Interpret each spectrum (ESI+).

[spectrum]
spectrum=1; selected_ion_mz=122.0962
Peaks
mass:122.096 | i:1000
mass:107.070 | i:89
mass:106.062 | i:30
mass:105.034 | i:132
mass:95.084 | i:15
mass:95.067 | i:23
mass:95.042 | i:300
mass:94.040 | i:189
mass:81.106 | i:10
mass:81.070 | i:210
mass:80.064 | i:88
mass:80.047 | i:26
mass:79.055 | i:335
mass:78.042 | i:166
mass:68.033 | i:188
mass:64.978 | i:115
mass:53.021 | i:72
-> The ion is C8H12N+. This scan alone may not settle the call.

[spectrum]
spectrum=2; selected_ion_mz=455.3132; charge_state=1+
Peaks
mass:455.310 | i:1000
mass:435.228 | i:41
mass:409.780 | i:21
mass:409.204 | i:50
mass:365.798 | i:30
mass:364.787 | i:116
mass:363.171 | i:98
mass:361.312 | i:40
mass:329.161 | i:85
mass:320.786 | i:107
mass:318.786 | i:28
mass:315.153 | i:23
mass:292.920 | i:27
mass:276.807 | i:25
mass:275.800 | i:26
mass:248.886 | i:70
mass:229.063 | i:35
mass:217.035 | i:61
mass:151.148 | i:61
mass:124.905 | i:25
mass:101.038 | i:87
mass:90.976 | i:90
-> Fragments with one fitting formula: 151.148 C11H19+, 101.038 C8H5+. Formula: undetermined. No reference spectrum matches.

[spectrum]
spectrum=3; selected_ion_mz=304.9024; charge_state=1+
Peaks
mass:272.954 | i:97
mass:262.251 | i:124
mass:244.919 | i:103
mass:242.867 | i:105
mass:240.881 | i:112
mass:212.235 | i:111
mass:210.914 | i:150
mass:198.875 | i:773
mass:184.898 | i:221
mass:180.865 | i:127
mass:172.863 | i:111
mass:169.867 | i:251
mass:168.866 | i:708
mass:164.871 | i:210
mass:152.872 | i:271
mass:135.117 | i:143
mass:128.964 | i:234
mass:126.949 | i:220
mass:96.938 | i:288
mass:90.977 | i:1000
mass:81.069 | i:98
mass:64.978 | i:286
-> Likely inorganic or metal-containing ion. (p = 0.80).

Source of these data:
Organism or sample type: Homo sapiens
MS platform: 6545 Q-TOF LC/MS
Study: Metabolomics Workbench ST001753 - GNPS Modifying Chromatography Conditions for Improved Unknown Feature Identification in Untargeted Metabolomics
